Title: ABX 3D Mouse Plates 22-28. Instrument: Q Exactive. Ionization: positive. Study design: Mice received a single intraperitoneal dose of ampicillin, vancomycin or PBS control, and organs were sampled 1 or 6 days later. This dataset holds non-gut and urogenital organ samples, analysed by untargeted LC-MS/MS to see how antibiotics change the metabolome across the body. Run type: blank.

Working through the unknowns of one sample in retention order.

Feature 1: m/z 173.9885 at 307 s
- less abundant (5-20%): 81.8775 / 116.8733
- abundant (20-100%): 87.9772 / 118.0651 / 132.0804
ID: No confident match or formula.

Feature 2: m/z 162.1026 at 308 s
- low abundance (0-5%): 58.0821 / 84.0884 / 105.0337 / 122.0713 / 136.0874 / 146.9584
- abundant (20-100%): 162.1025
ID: Best ion formula, uncertain: C9H12N3+.

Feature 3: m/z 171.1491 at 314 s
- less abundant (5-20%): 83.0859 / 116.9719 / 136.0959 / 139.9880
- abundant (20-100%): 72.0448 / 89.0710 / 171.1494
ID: C9H19N2O+; most likely C9H18N2O as [M+H]+. No structure assigned. Confidence 0.89.
Candidates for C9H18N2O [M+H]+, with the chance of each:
  3-Cyclohexyl-1,1-dimethylurea, CN(C)C(=O)NC1CCCCC1, p=0.14
  not listed, p=0.86
Peak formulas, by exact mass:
  171.1494 precursor
  89.0710 C3H9N2O+ (C6H10 lost)
  83.0859 C6H11+ (C3H8N2O lost)
  72.0448 C3H6NO+ (C6H13N lost)

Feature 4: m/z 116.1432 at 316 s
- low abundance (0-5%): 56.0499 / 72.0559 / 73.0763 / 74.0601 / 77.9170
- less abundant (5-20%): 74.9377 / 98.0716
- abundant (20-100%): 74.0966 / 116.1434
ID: C7H18N+; most likely C7H17N as [M+H]+. No structure assigned. Class: Organonitrogen compounds. Confidence 0.89.
Peak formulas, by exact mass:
  116.1434 precursor
  74.0966 C4H12N+ (C3H6 lost)

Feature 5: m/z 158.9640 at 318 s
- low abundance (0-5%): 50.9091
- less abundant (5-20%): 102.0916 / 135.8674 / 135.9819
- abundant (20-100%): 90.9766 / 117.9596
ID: Likely inorganic or metal-containing ion. Confidence 0.80.

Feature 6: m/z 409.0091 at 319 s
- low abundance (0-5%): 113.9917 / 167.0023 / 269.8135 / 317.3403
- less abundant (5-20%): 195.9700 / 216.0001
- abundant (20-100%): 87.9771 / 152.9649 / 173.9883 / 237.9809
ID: Likely inorganic or metal-containing ion. Confidence 0.80.

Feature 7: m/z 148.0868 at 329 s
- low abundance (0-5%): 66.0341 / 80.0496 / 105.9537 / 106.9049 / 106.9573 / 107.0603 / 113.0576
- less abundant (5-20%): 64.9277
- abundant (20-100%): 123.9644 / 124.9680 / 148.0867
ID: Best ion formula, uncertain: C8H10N3+. Some main peaks are unassigned, so the spectrum may be mixed.

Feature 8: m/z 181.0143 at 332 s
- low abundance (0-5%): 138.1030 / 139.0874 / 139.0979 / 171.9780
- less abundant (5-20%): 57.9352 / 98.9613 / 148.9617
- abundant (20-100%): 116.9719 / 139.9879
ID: Likely inorganic or metal-containing ion. Confidence 0.80.

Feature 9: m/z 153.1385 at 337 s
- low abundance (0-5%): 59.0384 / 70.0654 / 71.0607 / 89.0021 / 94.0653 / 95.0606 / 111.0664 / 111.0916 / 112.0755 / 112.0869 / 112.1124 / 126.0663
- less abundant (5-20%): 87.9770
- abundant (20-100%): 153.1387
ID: Ion formula C9H17N2+; adduct and structure open. This scan alone may not settle the call.

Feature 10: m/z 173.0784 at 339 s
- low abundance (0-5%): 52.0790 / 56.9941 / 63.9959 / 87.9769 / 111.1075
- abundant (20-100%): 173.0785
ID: Best ion formula, uncertain: C6H14NaO4+. Confidence 0.60.
Candidates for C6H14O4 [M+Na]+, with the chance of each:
  Triethylene glycol, OCCOCCOCCO, p=0.14
  not listed, p=0.86
Peak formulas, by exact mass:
  173.0785 precursor
  56.9941 H2NaO2+

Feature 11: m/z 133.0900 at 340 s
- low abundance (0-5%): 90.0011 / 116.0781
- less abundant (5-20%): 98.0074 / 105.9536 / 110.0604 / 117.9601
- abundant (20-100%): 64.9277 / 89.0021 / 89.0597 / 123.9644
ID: Unknown.

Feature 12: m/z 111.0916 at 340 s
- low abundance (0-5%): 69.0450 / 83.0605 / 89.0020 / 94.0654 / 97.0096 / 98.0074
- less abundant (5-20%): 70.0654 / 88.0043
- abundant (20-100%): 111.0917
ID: Ion formula C6H11N2+; adduct and structure open.

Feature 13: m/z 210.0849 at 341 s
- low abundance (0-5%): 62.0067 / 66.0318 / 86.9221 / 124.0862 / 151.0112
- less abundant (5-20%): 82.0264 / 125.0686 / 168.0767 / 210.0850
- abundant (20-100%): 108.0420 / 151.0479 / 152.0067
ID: Best ion formula, uncertain: C7H13N3NaO3+. Confidence 0.77.
Candidates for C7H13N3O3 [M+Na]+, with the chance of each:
  CC(=O)NC(=O)NC(C)NC(C)=O (in silico), p=0.17
  not listed, p=0.83
Peak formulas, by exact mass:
  210.0850 precursor
  168.0767 C7H10N3O2+ (H3NaO lost)
  152.0067 C3H3N3NaO3+ (C4H10 lost)
  151.0479 C5H8N2NaO2+ (C2H5NO lost)
  125.0686 C4H10N2NaO+ (C3H3NO2 lost)
  108.0420 C4H7NNaO+
  82.0264 C2H5NNaO+

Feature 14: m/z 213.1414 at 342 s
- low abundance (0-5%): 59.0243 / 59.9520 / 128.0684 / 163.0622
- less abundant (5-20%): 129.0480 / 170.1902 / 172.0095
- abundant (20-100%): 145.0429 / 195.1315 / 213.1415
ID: Neutral losses: H2O to 195.1315.

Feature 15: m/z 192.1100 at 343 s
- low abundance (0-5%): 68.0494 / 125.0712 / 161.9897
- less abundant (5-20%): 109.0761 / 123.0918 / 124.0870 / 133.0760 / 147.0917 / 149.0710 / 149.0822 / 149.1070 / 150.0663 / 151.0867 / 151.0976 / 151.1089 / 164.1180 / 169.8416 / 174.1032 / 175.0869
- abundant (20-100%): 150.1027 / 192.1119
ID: No confident match or formula.

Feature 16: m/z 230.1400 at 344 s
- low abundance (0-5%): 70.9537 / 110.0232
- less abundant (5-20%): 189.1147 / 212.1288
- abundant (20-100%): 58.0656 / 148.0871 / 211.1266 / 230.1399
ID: Best ion formula, uncertain: C12H16N5+. Confidence 0.56.
Peak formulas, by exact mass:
  230.1399 precursor
  148.0871 C8H10N3+ (C4H6N2 lost)
  58.0656 C3H8N+
